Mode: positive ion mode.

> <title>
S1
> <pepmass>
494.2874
(80.0493,38%) C5H6N+, (109.1011,23%) C8H13+, (119.0853,51%) C9H11+, (158.1661,33%), (229.0861,24%) C14H13O3+, (279.2319,64%) C18H31O2+,
(287.2944,23%) C18H39O2+, (315.1485,23%), (353.2663,100%)
-> Ion formula probably C23H45NO8P+. Class: Glycerophospholipids. A better scan would help confirm this. The spectrum may be mixed. RT 1.2 min. Energy setting: 30.

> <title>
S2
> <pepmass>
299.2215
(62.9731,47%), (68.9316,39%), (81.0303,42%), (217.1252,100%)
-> Ion formula probably C17H31O4+. This ion alone may not settle the call. Some main peaks are unassigned, so the spectrum may be mixed. RT 1.2 min. Energy setting: 30.

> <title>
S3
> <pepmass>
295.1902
(97.0285,8%) C5H5O2+, (127.0390,8%) C6H7O3+, (133.0646,100%) C9H9O+, (149.0235,4%) C8H5O3+, (151.0755,7%) C9H11O2+
-> Ion formula probably C17H27O4+. The spectrum may be mixed. RT 1.2 min. Energy setting: 30.

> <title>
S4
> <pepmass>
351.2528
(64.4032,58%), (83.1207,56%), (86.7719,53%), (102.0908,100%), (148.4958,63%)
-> Ion formula probably C21H35O4+. A better scan would help confirm this. Some main peaks are unassigned, so the spectrum may be mixed. RT 1.2 min. Energy setting: 30.

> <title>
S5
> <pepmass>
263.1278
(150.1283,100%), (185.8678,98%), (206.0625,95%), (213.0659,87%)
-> Ion formula probably C15H19O4+. A better scan would help confirm this. Some main peaks are unassigned, so the spectrum may be mixed. RT 1.2 min. Energy setting: 30.

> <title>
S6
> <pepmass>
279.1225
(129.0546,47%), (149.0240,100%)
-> The ion is C15H19O5+. A better scan would help confirm this. RT 1.2 min. Energy setting: 30.

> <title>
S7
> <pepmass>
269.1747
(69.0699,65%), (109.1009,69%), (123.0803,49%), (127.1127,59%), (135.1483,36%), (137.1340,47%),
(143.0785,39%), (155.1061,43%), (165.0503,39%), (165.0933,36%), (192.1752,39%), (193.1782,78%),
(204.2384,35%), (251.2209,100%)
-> Ion formula probably C15H25O4+. A better scan would help confirm this. Some main peaks are unassigned, so the spectrum may be mixed. The spectrum may be mixed. RT 1.2 min. Energy setting: 30.

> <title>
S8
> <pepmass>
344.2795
(85.0281,100%) C4H5O2+, (88.1120,36%) C5H14N+, (113.1361,20%), (328.1625,21%), (344.2788,88%) C19H38NO4+ (precursor)
-> Ion formula probably C19H38NO4+. Class: Fatty Acyls. RT 1.2 min. Energy setting: 30.

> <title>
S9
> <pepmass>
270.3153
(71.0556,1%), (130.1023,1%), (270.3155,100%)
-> Ion formula probably C18H40N+. A better scan would help confirm this. RT 1.2 min. Energy setting: 30.

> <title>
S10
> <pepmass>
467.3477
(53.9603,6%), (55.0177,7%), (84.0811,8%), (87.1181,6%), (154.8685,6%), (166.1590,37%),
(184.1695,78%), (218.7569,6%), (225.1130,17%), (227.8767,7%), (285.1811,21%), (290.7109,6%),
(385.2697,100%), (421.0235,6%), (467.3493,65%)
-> Formula candidates: C26H47N2O5+ (score 0.85, explains 57%). Under C26H47N2O5+: peaks explained: 385.2697 C20H37N2O5+, 285.1811 C14H25N2O4+, 184.1695 C11H22NO+, 166.1590 C11H20N+, 84.0811 C5H10N+, 55.0177 C3H3O+. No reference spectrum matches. RT 1.2 min. Energy setting: 30.

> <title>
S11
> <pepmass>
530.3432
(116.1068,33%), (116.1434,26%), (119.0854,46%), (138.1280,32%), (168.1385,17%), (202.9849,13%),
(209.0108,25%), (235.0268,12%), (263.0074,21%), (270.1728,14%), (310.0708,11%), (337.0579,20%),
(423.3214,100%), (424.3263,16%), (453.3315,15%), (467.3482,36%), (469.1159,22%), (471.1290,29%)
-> Fragments with one fitting formula: 119.0854 C9H11+, 116.1434 C7H18N+, 116.1068 C6H14NO+. No formula scored well. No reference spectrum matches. RT 1.2 min. Energy setting: 30.

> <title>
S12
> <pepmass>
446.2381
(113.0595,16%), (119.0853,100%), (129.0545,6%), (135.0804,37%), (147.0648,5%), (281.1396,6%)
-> Formula candidates: C21H36NO9+ (score 0.85, explains 70%). Top candidate: [M+NH4]+ of C21H32O9. Under C21H36NO9+: assigned ions: 147.0648 C6H11O4+, 135.0804 C9H11O+, 129.0545 C6H9O3+, 119.0853 C9H11+, 113.0595 C6H9O2+. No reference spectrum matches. The spectrum may be mixed. RT 1.2 min. Energy setting: 30.

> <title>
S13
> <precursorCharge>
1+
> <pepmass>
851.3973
(437.1932,100%) C24H30NaO6+, (438.1964,6%)
-> Ion formula probably C48H60NaO12+. RT 1.2 min. Energy setting: 30.

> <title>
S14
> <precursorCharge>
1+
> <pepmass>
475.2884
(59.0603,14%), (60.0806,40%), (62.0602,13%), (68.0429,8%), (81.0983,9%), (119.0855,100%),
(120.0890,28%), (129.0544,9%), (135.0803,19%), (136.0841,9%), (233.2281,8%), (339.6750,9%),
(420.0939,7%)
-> Fragments with one fitting formula: 135.0803 C9H11O+, 129.0544 C6H9O3+, 119.0855 C9H11+, 62.0602 C2H8NO+, 60.0806 C3H10N+, 59.0603 C2H7N2+. No formula scored well. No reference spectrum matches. RT 1.2 min. Energy setting: 30.

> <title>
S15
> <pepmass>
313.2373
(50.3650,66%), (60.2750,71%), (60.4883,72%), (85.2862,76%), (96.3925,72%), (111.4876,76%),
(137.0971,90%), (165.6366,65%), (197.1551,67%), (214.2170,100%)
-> The ion is C18H33O4+. A better scan would help confirm this. Some main peaks are unassigned, so the spectrum may be mixed. RT 1.2 min. Energy setting: 30.

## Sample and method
Source: Caenorhabditis elegans
Acquired on: Thermo Orbitrap ID-X Tribrid
Study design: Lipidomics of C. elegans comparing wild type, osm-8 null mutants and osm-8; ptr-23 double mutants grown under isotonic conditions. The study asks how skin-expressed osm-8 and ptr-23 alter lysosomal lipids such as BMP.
Material: whole worms (day 1 adults)
Time: day 1 adult
Genotype: wild type
Medium: NGM plates with OP50, 51 mM NaCl
Method: positive mode lipidomics, C18
Title: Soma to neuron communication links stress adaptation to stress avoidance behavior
